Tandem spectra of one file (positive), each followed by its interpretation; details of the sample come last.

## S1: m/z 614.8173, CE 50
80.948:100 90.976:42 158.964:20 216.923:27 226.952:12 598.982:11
Reads as inorganic or metal-containing ion. Observed at 8.4 min.

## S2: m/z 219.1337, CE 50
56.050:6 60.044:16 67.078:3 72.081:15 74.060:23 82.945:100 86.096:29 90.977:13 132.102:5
Likely formula C9H18N2O4 ([M+H]+, ion C9H19N2O4+). Some main peaks are unassigned, so the spectrum may be mixed. The spectrum may be mixed. Observed at 8.4 min.

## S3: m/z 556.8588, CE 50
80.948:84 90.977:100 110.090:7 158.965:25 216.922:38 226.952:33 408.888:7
Reads as inorganic or metal-containing ion. Observed at 8.3 min.

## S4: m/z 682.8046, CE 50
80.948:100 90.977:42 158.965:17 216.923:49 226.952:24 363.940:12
Reads as inorganic or metal-containing ion. Observed at 8.4 min.

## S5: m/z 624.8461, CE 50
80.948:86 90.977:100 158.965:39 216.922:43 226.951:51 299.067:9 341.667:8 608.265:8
Reads as inorganic or metal-containing ion. Observed at 8.3 min.

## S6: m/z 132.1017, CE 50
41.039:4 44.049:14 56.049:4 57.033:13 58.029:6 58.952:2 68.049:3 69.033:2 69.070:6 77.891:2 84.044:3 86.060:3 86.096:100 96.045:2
Likely Leucine, CC(C)CC(N)C(=O)O or a close isomer (C6H13NO2, [M+H]+). Class: Carboxylic acids and derivatives. Observed at 8.4 min.
Possible structures for C6H13NO2 [M+H]+ (probability): 84% Leucine, CC(C)CC(N)C(=O)O | 16% other
Annotated peaks: 86.096: C5H12N+ (loss of CH2O2) | 69.070: C5H9+ (loss of CH5NO2) | 58.029: C2H4NO+ (loss of C4H10O) | 57.033: C3H5O+ (loss of C3H9NO) | 44.049: C2H6N+ (loss of C4H8O2) | 41.039: C3H5+ (loss of C3H9NO2)

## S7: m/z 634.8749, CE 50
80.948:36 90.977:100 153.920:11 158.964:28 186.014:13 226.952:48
Reads as inorganic or metal-containing ion. Observed at 8.3 min.

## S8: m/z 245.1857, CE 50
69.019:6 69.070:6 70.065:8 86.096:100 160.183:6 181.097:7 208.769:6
[M+H]+ of C12H24N2O3; a weak lead is H-Leu-Ile-OH, CCC(C)C(NC(=O)C(N)CC(C)C)C(=O)O or something close to it. Class: Carboxylic acids and derivatives. Observed at 8.4 min.
Annotated peaks: 86.096: C5H12N+ | 70.065: C4H8N+ | 69.070: C5H9+

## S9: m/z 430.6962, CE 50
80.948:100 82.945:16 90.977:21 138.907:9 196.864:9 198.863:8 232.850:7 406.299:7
Reads as inorganic or metal-containing ion. Observed at 8.4 min.

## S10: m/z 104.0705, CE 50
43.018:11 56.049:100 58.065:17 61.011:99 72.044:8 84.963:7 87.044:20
Likely formula C4H9NO2 ([M+H]+, ion C4H10NO2+). Observed at 8.4 min.
Possible structures for C4H9NO2 [M+H]+ (probability): 11% (3-aminooxetan-3-yl)methanol, NC1(CO)COC1 | 89% other
Annotated peaks: 87.044: C4H7O2+ (loss of NH3) | 72.044: C3H6NO+ (loss of CH4O) | 58.065: C3H8N+ (loss of CH2O2) | 56.049: C3H6N+ (loss of CH4O2) | 43.018: C2H3O+ (loss of C2H7NO)

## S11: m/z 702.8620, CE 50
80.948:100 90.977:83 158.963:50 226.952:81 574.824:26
Reads as salt cluster ion (C10O10F15Na6+). Observed at 8.3 min.

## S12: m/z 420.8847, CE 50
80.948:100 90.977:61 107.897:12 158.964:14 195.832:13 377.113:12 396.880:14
Reads as inorganic or metal-containing ion. Observed at 8.4 min.

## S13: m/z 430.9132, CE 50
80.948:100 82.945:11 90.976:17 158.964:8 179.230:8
Reads as inorganic or metal-containing ion. The spectrum may be mixed. Observed at 8.4 min.

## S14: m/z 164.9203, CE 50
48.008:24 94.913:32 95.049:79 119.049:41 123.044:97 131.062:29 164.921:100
Unassigned. Observed at 8.4 min.

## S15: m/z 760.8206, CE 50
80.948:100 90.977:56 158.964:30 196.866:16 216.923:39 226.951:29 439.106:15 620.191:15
Reads as salt cluster ion (C10H10O20ClNa12+). Observed at 8.3 min.

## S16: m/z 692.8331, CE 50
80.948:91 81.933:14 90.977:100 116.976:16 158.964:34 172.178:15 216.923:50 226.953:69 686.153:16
Reads as inorganic or metal-containing ion. Observed at 8.3 min.

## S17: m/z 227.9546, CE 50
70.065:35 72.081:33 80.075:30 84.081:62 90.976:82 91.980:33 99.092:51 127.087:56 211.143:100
Reads as inorganic or metal-containing ion. A better scan would help confirm this. The spectrum may be mixed. Observed at 8.4 min.

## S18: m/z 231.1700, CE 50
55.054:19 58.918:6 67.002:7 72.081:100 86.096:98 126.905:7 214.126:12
[M+H]+ of C11H22N2O3; a weak lead is ValylIsoleucine, CCC(C)C(NC(=O)C(N)C(C)C)C(=O)O or something close to it. Class: Carboxylic acids and derivatives. Observed at 8.4 min.
Annotated peaks: 86.096: C5H12N+ | 72.081: C4H10N+ | 55.054: C4H7+

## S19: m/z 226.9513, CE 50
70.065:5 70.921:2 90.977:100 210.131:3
Reads as inorganic or metal-containing ion. Observed at 8.4 min.

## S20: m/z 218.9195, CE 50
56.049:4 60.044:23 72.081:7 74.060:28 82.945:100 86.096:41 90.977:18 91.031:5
Unassigned. Observed at 8.4 min.

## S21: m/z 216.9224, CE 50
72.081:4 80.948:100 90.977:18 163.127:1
Reads as salt cluster ion (C2O2ClF3Na3+). Observed at 8.4 min.

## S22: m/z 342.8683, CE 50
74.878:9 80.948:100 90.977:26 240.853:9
Reads as inorganic or metal-containing ion. Observed at 8.4 min.

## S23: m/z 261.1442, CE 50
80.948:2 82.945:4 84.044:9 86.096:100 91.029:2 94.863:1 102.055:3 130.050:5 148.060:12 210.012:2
Likely Leu-Glu, CC(C)CC(N)C(=O)NC(CCC(=O)O)C(=O)O or a close isomer (C11H20N2O5, [M+H]+). Class: Carboxylic acids and derivatives. Observed at 8.4 min.
Possible structures for C11H20N2O5 [M+H]+ (probability): 88% Leu-Glu, CC(C)CC(N)C(=O)NC(CCC(=O)O)C(=O)O | 12% other
Annotated peaks: 148.060: C5H10NO4+ | 130.050: C5H8NO3+ | 86.096: C5H12N+ | 84.044: C4H6NO+

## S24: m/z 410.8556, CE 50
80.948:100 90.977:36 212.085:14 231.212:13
Reads as salt cluster ion (C4H4O8Cl2Na7+). Observed at 8.4 min.

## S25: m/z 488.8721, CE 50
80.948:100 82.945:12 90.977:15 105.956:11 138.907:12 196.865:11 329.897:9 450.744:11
Reads as inorganic or metal-containing ion. Observed at 8.4 min.

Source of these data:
Organism or sample type: Escherichia coli
Mass spectrometer: Thermo Orbitrap Exploris 240
Run details: time: 2 h; strain: clinical isolate; treatment: untreated growth control; material: culture supernatant; sample source: E coli bacteria medium supernatant; timepoint: 2h
Project: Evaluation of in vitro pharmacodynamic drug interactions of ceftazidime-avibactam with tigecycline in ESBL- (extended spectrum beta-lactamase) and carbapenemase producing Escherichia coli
